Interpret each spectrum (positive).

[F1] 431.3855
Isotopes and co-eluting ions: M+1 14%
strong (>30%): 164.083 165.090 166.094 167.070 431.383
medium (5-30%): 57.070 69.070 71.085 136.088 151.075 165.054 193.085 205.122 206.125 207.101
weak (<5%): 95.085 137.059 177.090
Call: Small ions: 167.070 C9H11O3+, 165.090 C10H13O2+, 151.075 C9H11O2+, 71.085 C5H11+, 69.070 C5H9+, 57.070 C4H9+. Ranked ion formulas (unconfirmed): C24H51N2O4+ 0.13. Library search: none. Eluted at 54 s. CE 35.

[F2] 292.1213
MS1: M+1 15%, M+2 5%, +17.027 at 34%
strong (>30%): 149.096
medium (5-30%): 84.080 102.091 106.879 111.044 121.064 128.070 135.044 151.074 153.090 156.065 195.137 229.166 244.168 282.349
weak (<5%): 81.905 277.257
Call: Ranked ion formulas (unconfirmed): C12H22NO5S+ 0.85; C14H19N3O2P+ 0.10. Top candidate: [M+H]+ of C12H21NO5S. Assuming C12H22NO5S+: fragment formulas: 195.137 C12H19O2+, 156.065 C7H10NO3+, 153.090 C9H13O2+, 151.074 C9H11O2+, 149.096 C10H13O+, 135.044 C8H7O2+, 128.070 C6H10NO2+, 121.064 C8H9O+, 111.044 C6H7O2+, 102.091 C5H12NO+, 84.080 C5H10N+. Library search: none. Eluted at 49 s. CE 35.

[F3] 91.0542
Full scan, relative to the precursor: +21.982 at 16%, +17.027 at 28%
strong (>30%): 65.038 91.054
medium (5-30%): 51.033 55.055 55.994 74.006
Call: Ion formula probably C7H7+. Eluted at 26 s. CE 35.
Annotated peaks: 65.038 C5H5+ (loss of C2H2); 91.054 C7H7+ (precursor)

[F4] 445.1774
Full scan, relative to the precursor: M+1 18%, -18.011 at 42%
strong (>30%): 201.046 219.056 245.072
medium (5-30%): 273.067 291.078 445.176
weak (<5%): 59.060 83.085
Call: Ranked ion formulas (unconfirmed): C24H30O6P+ 0.59. Assuming C24H30O6P+: fragments: 291.078 C15H16O4P+, 273.067 C15H14O3P+, 83.085 C6H11+. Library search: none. Eluted at 7 s. CE 35.

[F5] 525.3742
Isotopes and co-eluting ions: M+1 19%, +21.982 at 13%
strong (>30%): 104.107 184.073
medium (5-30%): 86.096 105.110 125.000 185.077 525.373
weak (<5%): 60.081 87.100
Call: Ion formula C26H55NO7P+; adduct and structure open. Class: Glycerophospholipids. The selected precursor is its M+1 isotope peak. Eluted at 77 s. CE 35.

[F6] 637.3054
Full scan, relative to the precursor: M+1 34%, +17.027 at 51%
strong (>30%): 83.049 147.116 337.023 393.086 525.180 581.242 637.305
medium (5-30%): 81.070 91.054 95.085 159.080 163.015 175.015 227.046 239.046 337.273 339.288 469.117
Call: C33H51O8P2+; most likely C33H50O8P2 as [M+H]+. No structure assigned. Eluted at 54 s. CE 35.
Annotated peaks: 81.070 C6H9+; 83.049 C5H7O+; 91.054 C7H7+; 95.085 C7H11+; 147.116 C11H15+; 159.080 C11H11O+; 163.015 C5H8O4P+; 175.015 C6H8O4P+; 227.046 C10H12O4P+; 239.046 C11H12O4P+; 337.023 C11H15O8P2+; 337.273 C21H37O3+; 339.288 C21H39O3+; 393.086 C15H23O8P2+; 469.117 C21H27O8P2+ (loss of C12H24); 525.180 C25H35O8P2+ (loss of C8H16); 581.242 C29H43O8P2+ (loss of C4H8); 637.305 C33H51O8P2+ (precursor)
Chance of each structure for C33H50O8P2 [M+H]+: CC(C)(C)c1ccc(OP2(=O)OCC3(CO2)COP(=O)(Oc2ccc(C(C)(C)C)cc2C(C)(C)C)OC3)c(C(C)(C)C)c1 (0.28); not listed (0.72)

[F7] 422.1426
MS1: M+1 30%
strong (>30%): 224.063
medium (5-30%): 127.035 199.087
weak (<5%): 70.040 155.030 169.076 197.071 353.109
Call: [M+H]+ of C22H17F2N5O2; a weak lead is CC(c1cc(-c2ccc(C#N)cc2)no1)C(O)(Cn1cncn1)c1ccc(F)cc1F or something close to it. Class: Benzene and substituted derivatives. Eluted at 58 s. CE 35.
Annotated peaks: 127.035 C7H5F2+; 224.063 C10H8F2N3O+ (loss of C12H10N2O)
Chance of each structure for C22H17F2N5O2 [M+H]+: CC(c1cc(-c2ccc(C#N)cc2)no1)C(O)(Cn1cncn1)c1ccc(F)cc1F (0.17); CC(c1nc(-c2ccc(C#N)cc2)co1)C(O)(Cn1cncn1)c1ccc(F)cc1F (in silico) (0.11); not listed (0.72)

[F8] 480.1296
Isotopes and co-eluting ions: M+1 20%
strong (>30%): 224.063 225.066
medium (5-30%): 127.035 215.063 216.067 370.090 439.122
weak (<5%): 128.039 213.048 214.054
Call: Ion formula probably C24H20F2N5O2S+. Eluted at 56 s. CE 35.
Annotated peaks: 127.035 C7H5F2+; 216.067 C10H7FN5+; 225.066 C8H11N5OS+•

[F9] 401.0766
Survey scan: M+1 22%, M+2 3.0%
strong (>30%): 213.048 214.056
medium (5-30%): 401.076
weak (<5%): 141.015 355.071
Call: Ranked ion formulas (unconfirmed): C20H15F2N2O3S+ 0.55; C17H16F3N2O4S+ 0.27. Top candidate: [M+H]+ of C20H14F2N2O3S. Assuming C20H15F2N2O3S+: fragment formulas: 355.071 C19H13F2N2OS+, 213.048 C9H10FN2OS+. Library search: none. Eluted at 55 s. CE 35.

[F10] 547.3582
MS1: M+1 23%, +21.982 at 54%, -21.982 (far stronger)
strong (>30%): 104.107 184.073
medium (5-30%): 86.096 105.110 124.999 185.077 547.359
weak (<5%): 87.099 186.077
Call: Small ions: 104.107 C5H14NO+, 86.096 C5H12N+. Commonly read as 104.107 (choline), though other structures fit. Formula: undetermined. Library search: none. Eluted at 73 s. CE 35.

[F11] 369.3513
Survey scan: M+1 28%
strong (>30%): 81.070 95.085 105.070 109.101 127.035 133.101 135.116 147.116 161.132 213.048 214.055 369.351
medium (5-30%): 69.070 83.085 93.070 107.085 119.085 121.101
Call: C27H45+; most likely C27H48O2 as [M+H-2H2O]+. No structure assigned. Class: Steroids and steroid derivatives. Eluted at 56 s. CE 35.
Annotated peaks: 69.070 C5H9+; 81.070 C6H9+; 83.085 C6H11+; 93.070 C7H9+; 95.085 C7H11+; 105.070 C8H9+; 107.085 C8H11+; 109.101 C8H13+; 119.085 C9H11+; 121.101 C9H13+; 133.101 C10H13+; 135.116 C10H15+; 147.116 C11H15+; 161.132 C12H17+; 369.351 C27H45+ (precursor)
Chance of each structure for C27H48O2 [M+H-2H2O]+: 5beta-cholestane-3alpha,7alpha-diol, CC(C)CCCC(C)C1CCC2C3C(O)CC4CC(O)CCC4(C)C3CCC12C (0.04); CC(C)CCCC(C)C1CCC2C3CCC4CC(O)CC(O)C4(C)C3CCC12C (0.03); 5-beta-cholestan-3-beta,6-beta-diol, CC(C)CCCC(C)C1CCC2C3CC(O)C4CC(O)CCC4(C)C3CCC12C (0.03); not listed (0.90)

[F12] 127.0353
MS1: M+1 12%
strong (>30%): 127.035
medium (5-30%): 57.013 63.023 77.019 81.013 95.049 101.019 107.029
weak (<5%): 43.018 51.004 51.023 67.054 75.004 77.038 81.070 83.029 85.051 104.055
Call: Ion formula probably C7H5F2+. May be an in-source fragment. Eluted at 58 s. CE 35.
Annotated peaks: 51.004 CHF2+ (loss of C6H4); 51.023 C4H3+ (loss of C3H2F2); 57.013 C3H2F+ (loss of C4H3F); 63.023 C5H3+ (loss of C2H2F2); 75.004 C3HF2+ (loss of C4H4); 77.019 C3H3F2+ (loss of C4H2); 77.038 C6H5+ (loss of CF2); 81.013 C5H2F+ (loss of C2H3F); 83.029 C5H4F+ (loss of C2HF); 101.019 C5H3F2+ (loss of C2H2); 107.029 C7H4F+ (loss of HF); 127.035 C7H5F2+ (precursor)

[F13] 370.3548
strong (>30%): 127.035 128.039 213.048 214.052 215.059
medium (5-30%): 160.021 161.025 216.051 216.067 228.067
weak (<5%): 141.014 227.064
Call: Ion formula C27H45+; adduct and structure open. The selected precursor is its M+1 isotope peak. Eluted at 57 s. CE 35.

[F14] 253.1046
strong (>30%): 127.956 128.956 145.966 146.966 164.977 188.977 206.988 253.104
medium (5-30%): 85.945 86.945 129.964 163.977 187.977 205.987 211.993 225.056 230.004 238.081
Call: Formula: undetermined. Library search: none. The spectrum may be mixed. Eluted at 20 s. CE 35.

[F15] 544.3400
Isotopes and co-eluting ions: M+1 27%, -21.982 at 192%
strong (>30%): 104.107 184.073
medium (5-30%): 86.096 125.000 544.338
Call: Tentatively the lipid LPC 20:4 (C28H50NO7P, [M+H]+). Eluted at 71 s. CE 35.
Annotated peaks: 86.096 C5H12N+; 104.107 C5H14NO+; 125.000 C2H6O4P+; 184.073 C5H15NO4P+; 544.338 C28H51NO7P+ (precursor)

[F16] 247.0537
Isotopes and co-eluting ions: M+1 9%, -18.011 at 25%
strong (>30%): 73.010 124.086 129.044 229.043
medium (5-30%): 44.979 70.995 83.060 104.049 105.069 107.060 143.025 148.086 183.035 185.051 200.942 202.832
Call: Precursor loses H2O to 229.043. Small ions: 129.044 C8H5N2+, 107.060 C6H7N2+, 105.069 C8H9+, 104.049 C7H6N+, 83.060 C4H7N2+. Formula: undetermined. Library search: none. Eluted at 46 s. CE 35.

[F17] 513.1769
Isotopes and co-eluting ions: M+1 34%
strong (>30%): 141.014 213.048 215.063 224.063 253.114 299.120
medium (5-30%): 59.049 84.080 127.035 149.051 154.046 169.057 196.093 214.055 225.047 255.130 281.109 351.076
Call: Small ions: 84.080 C5H10N+, 59.049 C3H7O+. Ranked ion formulas (unconfirmed): C26H27F2N4O3S+ 0.42. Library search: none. Eluted at 59 s. CE 35.

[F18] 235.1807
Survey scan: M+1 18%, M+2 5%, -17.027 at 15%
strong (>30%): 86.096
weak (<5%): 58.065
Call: C14H23N2O+; most likely C14H22N2O as [M+H]+. No structure assigned. Eluted at 24 s. CE 35.
Annotated peaks: 58.065 C3H8N+ (loss of C11H15NO); 86.096 C5H12N+ (loss of C9H11NO)

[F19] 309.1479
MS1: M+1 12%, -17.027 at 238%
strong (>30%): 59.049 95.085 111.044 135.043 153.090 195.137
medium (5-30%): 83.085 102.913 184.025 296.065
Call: Small ions: 111.044 C6H7O2+, 95.085 C7H11+, 83.085 C6H11+, 59.049 C3H7O+. Ranked ion formulas (unconfirmed): C20H21O3+ 0.50. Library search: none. Eluted at 50 s. CE 35.

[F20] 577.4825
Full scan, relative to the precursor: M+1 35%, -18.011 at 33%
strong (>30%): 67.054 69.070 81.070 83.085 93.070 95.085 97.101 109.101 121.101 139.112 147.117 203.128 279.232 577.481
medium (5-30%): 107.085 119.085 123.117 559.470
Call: Tentatively the lipid FA 36:3;O4 (C36H66O6, [M+H-H2O]+). Eluted at 62 s. CE 35.
Annotated peaks: 67.054 C5H7+; 69.070 C5H9+; 81.070 C6H9+; 83.085 C6H11+; 93.070 C7H9+; 95.085 C7H11+; 97.101 C7H13+; 107.085 C8H11+; 109.101 C8H13+; 119.085 C9H11+; 121.101 C9H13+; 123.117 C9H15+; 139.112 C9H15O+; 147.117 C11H15+; 203.128 C10H19O4+; 279.232 C18H31O2+; 559.470 C36H63O4+ (loss of H2O); 577.481 C36H65O5+ (precursor)

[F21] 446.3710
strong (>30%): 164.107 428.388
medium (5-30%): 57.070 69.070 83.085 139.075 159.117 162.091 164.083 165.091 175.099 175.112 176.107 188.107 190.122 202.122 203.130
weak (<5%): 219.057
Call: Small ions: 165.091 C10H13O2+, 164.107 C10H14NO+, 159.117 C12H15+, 139.075 C8H11O2+, 83.085 C6H11+, 69.070 C5H9+, 57.070 C4H9+. Formula: undetermined. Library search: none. The spectrum may be mixed. Eluted at 55 s. CE 35.

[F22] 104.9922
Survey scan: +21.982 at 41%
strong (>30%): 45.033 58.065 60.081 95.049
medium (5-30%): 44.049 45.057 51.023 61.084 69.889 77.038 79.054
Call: Formula: undetermined. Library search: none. Eluted at 50 s. CE 35.

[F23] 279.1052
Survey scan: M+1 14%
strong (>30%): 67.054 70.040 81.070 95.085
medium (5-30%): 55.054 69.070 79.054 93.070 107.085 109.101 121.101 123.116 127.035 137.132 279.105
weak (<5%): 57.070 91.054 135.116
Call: Small ions: 137.132 C10H17+, 123.116 C9H15+, 121.101 C9H13+, 109.101 C8H13+, 107.085 C8H11+, 95.085 C7H11+, 93.070 C7H9+, 81.070 C6H9+, 79.054 C6H7+, 70.040 C2H4N3+, 69.070 C5H9+, 67.054 C5H7+, 55.054 C4H7+. Formula: undetermined. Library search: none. Eluted at 61 s. CE 35.

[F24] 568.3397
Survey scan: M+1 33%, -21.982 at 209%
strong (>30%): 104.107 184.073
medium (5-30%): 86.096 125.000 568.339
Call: C30H51NO7P+; most likely C30H50NO7P as [M+H]+. No structure assigned. Class: Glycerophospholipids. Eluted at 72 s. CE 35.
Annotated peaks: 86.096 C5H12N+; 104.107 C5H14NO+; 125.000 C2H6O4P+; 184.073 C5H15NO4P+; 568.339 C30H51NO7P+ (precursor)

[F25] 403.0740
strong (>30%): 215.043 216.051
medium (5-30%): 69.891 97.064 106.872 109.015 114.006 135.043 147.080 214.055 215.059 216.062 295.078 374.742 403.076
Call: Small ions: 97.064 C6H9O+. Ranked ion formulas (unconfirmed): C14H19N4O6S2+ 0.25. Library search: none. The spectrum may be mixed. Eluted at 56 s. CE 35.

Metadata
Organism or sample type: Homo sapiens
Instrument: Thermo Orbitrap Fusion Lumos Tribrid
This injection: treatment: CD19 CAR T cell therapy; method: HILIC positive; clinical group: leukemia, long-term responder to CD19 CAR T therapy; time: day 28 after CAR T infusion; material: bone marrow serum; outcome: Long-term responders
Dataset: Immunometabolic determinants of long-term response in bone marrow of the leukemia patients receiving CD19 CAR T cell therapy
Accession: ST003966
